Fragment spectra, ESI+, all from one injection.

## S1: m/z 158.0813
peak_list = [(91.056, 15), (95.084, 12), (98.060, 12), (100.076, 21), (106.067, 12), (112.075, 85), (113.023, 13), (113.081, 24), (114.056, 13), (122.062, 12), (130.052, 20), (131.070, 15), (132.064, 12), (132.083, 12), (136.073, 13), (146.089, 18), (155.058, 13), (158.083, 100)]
Ion formula probably C7H12NO3+. tR 0.6 min.

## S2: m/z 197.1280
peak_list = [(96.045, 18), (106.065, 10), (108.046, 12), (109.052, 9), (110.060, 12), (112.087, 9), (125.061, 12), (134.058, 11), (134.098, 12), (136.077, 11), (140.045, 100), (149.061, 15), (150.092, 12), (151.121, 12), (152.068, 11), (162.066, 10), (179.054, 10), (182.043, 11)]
Ion formula C10H17N2O2+; adduct and structure open. A better scan would help confirm this. Some main peaks are unassigned, so the spectrum may be mixed. tR 0.7 min.

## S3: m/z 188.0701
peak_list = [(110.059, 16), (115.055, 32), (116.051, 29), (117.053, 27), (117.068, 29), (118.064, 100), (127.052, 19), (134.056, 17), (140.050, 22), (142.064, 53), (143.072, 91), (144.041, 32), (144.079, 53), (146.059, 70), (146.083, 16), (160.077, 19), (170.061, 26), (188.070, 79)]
Ion formula probably C11H10NO2+. tR 0.8 min.

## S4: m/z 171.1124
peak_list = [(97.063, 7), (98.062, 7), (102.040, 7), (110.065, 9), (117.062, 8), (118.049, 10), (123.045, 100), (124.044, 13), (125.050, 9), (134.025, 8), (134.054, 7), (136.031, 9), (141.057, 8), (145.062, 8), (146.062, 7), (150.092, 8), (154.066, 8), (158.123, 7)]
Ion formula probably C8H15N2O2+. A better scan would help confirm this. Some main peaks are unassigned, so the spectrum may be mixed. tR 0.9 min.

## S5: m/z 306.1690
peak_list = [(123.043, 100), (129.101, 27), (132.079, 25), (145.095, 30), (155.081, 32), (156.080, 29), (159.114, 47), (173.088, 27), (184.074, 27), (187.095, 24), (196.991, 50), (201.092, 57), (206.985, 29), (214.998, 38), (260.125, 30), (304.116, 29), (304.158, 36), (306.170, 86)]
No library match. No formula scored well. Precursor loses C2H6O to 260.125. tR 1.0 min.

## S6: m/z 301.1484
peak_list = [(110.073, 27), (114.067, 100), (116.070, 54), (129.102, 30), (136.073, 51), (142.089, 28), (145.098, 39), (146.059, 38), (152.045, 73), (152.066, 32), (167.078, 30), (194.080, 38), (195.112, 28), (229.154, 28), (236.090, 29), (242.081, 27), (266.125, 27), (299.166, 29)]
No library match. No formula scored well. By mass alone: 116.070 C5H10NO2+. tR 1.1 min.

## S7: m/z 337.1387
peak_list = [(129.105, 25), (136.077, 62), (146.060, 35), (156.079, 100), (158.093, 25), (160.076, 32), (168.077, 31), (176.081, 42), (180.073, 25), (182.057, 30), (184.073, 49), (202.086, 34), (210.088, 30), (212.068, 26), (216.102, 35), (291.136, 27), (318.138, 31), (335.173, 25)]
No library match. Candidate ion formulas, none certain: C16H21N2O6+ (82% of fragment height). tR 1.4 min.

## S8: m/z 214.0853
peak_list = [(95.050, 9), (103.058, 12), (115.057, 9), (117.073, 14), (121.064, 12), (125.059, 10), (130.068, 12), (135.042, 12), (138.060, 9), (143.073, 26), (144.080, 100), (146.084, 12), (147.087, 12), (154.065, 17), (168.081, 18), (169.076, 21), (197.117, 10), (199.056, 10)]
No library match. Candidate ion formulas, none certain: C13H12NO2+ (43% of fragment height). Precursor loses CH2O2 to 168.081, C2H4O2 to 154.065. tR 1.9 min.

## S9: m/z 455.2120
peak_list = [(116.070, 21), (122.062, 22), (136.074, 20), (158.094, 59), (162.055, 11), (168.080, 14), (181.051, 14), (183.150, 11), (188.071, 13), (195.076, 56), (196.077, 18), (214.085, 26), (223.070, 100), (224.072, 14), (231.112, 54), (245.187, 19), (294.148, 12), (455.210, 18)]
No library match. No formula scored well. By mass alone: 116.070 C5H10NO2+. tR 2.1 min.

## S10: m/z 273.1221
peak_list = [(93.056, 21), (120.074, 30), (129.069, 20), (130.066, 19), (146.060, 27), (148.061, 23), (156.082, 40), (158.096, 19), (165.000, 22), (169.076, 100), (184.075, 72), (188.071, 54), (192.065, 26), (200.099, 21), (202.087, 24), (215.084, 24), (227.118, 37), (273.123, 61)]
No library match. Candidate ion formulas, none certain: C15H17N2O3+ (74% of fragment height). Precursor loses CH2O2 to 227.118, C6H12O6 to 93.056. tR 2.1 min.

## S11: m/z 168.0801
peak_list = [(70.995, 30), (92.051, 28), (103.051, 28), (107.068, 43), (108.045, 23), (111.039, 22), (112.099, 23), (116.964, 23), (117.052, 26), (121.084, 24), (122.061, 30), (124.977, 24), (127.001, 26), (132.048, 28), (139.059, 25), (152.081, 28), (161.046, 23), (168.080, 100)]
Ion formula C12H10N+; adduct and structure open. May be an in-source fragment. tR 2.8 min.

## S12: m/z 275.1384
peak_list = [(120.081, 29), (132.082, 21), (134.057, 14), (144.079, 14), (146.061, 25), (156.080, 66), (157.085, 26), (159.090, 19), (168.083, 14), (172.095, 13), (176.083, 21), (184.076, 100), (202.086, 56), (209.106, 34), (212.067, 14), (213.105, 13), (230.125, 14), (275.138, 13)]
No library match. Candidate ion formulas, none certain: C15H19N2O3+ (77% of fragment height). Precursor loses C3H9NO2 to 184.076. tR 2.9 min.

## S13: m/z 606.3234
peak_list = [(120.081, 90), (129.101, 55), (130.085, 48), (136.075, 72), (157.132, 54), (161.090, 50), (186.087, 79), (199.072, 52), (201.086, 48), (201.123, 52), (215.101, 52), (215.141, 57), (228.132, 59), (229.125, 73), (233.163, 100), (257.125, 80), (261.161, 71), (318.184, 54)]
Likely formula C28H43N7O8 ([M+H]+, ion C28H44N7O8+). A better scan would help confirm this. tR 3.3 min.
Assigned peaks: 120.081 = C8H10N+ | 201.123 = C9H17N2O3+ | 215.101 = C4H15N4O6+ | 215.141 = C10H19N2O3+ | 228.132 = C5H18N5O5+ | 261.161 = C15H21N2O2+

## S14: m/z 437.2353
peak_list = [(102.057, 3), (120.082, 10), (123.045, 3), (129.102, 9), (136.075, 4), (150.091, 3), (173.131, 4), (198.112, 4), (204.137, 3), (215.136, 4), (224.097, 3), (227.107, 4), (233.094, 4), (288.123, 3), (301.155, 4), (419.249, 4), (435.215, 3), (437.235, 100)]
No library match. No formula scored well. By mass alone: 120.082 C8H10N+, 102.057 C4H8NO2+. Commonly read as 120.082 (phenylalanine immonium), though other structures fit. tR 3.4 min.

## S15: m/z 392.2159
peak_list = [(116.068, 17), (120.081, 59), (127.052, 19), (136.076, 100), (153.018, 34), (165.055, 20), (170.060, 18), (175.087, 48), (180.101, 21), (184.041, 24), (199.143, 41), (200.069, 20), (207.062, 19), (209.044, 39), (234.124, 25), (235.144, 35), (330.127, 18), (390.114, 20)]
Ion formula probably C20H30N3O5+. A better scan would help confirm this. tR 3.7 min.
Assigned peaks: 120.081 = C8H10N+ | 127.052 = C5H7N2O2+ | 136.076 = C8H10NO+ | 153.018 = C7H5O4+ | 165.055 = C9H9O3+ | 170.060 = C11H8NO+ | 175.087 = C10H11N2O+ | 180.101 = C10H14NO2+ | 184.041 = C11H6NO2+ | 199.143 = C10H19N2O2+ | 200.069 = C7H10N3O4+ | 209.044 = C10H9O5+ | 234.124 = C12H16N3O2+ | 235.144 = C13H19N2O2+

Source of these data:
Listed for the study as a whole: Homo sapiens, Rattus norvegicus
Mass spectrometer: maXis
Preparation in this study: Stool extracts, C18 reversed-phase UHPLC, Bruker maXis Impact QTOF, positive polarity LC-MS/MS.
Material: stool
Method: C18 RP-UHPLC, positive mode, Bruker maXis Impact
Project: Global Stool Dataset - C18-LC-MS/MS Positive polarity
Keywords: Stool
Accession: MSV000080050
